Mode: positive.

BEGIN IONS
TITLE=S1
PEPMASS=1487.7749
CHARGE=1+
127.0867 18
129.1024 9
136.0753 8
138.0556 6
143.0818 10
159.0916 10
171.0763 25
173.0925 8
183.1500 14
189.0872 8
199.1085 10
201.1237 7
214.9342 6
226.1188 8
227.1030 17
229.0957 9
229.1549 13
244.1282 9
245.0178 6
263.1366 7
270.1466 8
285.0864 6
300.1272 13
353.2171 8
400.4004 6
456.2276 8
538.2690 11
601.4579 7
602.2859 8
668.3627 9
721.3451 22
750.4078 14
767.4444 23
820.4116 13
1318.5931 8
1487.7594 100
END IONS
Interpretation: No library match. Formula: undetermined. Fragments with one fitting formula: 173.0925 C7H13N2O3+, 171.0763 C7H11N2O3+, 159.0916 C10H11N2+, 143.0818 C6H11N2O2+, 138.0556 C7H8NO2+, 129.1024 C6H13N2O+. It comes off at 5.7 min.

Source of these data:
Organism or sample type: Burkholderia
MS platform: Orbitrap ID-X
Medium: 2S4G
Extract: XAD resin
Method: Orbitrap ID-X LC-MS/MS
Study: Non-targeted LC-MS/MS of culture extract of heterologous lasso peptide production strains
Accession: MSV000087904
